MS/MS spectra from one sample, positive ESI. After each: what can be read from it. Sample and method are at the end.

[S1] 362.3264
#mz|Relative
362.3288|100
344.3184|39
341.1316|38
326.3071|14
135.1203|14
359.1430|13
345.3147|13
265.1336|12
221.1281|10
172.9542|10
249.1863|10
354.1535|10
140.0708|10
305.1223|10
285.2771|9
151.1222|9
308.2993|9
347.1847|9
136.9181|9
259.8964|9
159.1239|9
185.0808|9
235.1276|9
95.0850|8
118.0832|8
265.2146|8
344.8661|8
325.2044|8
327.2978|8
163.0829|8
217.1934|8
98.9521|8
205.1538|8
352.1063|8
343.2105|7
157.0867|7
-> By mass alone: 159.1239 C6H15N4O+, 140.0708 C7H10NO2+, 95.0850 C7H11+. Eluted at 5.6 min.

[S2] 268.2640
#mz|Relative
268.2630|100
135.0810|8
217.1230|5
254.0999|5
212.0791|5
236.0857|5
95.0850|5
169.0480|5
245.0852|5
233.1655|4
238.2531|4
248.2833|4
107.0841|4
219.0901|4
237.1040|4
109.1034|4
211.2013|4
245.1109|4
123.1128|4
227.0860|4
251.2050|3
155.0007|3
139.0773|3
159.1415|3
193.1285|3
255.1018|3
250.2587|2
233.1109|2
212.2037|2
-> Tentative composition C17H34NO+. Eluted at 5.4 min.

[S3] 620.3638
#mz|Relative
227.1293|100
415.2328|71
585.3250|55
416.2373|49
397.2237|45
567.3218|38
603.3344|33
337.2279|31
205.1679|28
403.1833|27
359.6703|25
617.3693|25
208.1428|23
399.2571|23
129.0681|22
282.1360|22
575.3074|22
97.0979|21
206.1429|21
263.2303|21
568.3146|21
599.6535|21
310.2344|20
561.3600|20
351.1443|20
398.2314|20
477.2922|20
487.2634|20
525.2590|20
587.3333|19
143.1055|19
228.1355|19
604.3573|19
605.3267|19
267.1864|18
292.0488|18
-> Ion formula C30H54NO12+; adduct and structure open. This scan alone may not settle the call. Eluted at 5.4 min.

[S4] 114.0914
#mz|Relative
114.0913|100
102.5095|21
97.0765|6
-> Ion formula C6H12NO+; adduct and structure open. This scan alone may not settle the call. Eluted at 5.5 min.

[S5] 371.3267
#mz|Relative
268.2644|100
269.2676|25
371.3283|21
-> Tentative composition C21H43N2O3+. This scan alone may not settle the call. Estimated probability 0.80. Eluted at 5.4 min.
Assigned peaks: m/z 268.2644 C17H34NO+; m/z 371.3283 C21H43N2O3+ (precursor)

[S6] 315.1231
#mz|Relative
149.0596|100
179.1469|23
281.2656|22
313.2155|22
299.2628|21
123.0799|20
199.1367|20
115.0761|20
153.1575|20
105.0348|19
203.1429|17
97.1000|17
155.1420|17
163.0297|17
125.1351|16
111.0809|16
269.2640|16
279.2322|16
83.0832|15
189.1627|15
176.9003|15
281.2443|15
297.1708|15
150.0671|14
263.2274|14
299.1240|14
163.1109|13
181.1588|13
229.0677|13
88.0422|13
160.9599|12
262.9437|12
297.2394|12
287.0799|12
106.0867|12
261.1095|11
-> Likely formula C18H18O5 ([M+H]+, ion C18H19O5+). Much of the strong signal is not assigned to this ion. Eluted at 5.7 min.

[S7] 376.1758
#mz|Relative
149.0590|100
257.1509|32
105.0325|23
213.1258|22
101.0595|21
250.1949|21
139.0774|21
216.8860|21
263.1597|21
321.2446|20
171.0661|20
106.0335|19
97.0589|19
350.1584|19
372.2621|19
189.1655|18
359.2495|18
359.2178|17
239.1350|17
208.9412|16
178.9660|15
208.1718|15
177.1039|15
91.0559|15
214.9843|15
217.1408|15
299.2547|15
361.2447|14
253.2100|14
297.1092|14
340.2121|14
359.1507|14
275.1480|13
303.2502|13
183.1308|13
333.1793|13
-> Tentative composition C20H26NO6+. Much of the strong signal is not assigned to this ion. Eluted at 5.7 min.

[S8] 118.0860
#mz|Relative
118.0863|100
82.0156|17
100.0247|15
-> Tentative composition C5H12NO2+. Possibly formed in the source. Eluted at 5.4 min.

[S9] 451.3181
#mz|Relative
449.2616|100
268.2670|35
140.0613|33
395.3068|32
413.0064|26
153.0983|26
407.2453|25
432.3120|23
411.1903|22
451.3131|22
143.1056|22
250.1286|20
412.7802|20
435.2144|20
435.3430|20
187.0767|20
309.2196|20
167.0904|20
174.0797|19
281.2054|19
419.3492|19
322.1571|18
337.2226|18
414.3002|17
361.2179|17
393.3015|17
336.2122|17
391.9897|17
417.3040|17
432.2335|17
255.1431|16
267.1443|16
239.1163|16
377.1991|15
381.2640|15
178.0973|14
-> Tentative composition C22H47N2O5S+. This scan alone may not settle the call. Eluted at 5.4 min.

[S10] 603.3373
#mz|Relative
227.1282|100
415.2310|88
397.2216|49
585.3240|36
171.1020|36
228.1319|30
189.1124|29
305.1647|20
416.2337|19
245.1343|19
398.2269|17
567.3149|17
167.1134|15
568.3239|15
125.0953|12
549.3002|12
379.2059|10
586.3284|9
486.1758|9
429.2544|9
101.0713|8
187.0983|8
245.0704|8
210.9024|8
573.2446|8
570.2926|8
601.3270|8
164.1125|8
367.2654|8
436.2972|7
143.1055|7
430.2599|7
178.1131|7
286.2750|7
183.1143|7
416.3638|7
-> Tentative composition C30H51O12+. Eluted at 5.4 min.
Assigned peaks: m/z 125.0953 C8H13O+; m/z 171.1020 C9H15O3+; m/z 189.1124 C9H17O4+; m/z 227.1282 C12H19O4+; m/z 397.2216 C21H33O7+; m/z 415.2310 C21H35O8+; m/z 567.3149 C30H47O10+; m/z 568.3239 C30H48O10+•

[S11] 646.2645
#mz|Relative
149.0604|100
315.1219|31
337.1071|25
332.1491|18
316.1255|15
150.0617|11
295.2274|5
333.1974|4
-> Tentative composition C36H40NO10+. This ion alone may not settle the call. Estimated probability 0.65. Eluted at 5.6 min.
Assigned peaks: m/z 149.0604 C9H9O2+; m/z 295.2274 C18H31O3+; m/z 315.1219 C18H19O5+; m/z 332.1491 C18H22NO5+; m/z 337.1071 C20H17O5+

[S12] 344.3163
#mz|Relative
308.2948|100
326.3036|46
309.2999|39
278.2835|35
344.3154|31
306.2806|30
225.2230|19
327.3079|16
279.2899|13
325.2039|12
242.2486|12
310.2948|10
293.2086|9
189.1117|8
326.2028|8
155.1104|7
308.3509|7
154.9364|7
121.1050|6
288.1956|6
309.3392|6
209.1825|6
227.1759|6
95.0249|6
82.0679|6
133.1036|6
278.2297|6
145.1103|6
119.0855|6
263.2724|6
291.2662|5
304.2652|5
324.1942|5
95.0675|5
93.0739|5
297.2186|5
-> Tentative composition C20H42NO3+. This scan alone may not settle the call. Eluted at 5.6 min.

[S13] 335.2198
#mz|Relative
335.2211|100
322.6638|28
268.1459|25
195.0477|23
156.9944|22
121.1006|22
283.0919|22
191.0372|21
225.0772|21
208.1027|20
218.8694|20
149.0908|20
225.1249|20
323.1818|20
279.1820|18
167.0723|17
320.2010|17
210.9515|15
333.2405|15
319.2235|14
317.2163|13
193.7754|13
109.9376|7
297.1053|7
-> Tentative composition C18H32NaO4+. This ion alone may not settle the call. Much of the strong signal is not assigned to this ion. Eluted at 5.4 min.

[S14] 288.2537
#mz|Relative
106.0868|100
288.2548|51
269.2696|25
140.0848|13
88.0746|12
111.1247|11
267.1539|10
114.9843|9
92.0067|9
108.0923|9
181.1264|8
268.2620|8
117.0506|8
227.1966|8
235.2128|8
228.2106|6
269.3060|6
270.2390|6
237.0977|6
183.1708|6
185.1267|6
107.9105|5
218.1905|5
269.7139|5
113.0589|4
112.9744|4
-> Tentatively Lauryl diethanolamide, CCCCCCCCCCCC(=O)N(CCO)CCO or a related isomer (C16H33NO3, [M+H]+). Estimated probability 0.61. Eluted at 5.4 min.
Assigned peaks: m/z 106.0868 C4H12NO2+; m/z 113.0589 C6H9O2+; m/z 218.1905 C15H24N+; m/z 288.2548 C16H34NO3+ (precursor)
Chance of each structure for C16H33NO3 [M+H]+: Lauryl diethanolamide, CCCCCCCCCCCC(=O)N(CCO)CCO 61%; something else 39%

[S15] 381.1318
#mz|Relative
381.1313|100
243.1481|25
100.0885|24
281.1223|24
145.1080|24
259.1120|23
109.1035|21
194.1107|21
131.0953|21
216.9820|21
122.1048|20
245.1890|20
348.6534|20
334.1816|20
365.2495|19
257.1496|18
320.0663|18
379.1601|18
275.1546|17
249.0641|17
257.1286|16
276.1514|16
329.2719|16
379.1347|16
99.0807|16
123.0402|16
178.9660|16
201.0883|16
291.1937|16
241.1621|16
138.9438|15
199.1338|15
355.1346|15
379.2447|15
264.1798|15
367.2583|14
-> Tentative composition C20H22NaO6+. This ion alone may not settle the call. Much of the strong signal is not assigned to this ion. Eluted at 5.7 min.

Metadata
Organism or sample type: Homo sapiens
MS platform: maXis
Clinical group: healthy
Material: skin swab
Extract: ethanol-water (1:1)
Method: C18 reverse phase, ESI positive, maXis
Study: Metabolites of psoriasis vs healthy skin Pilot study
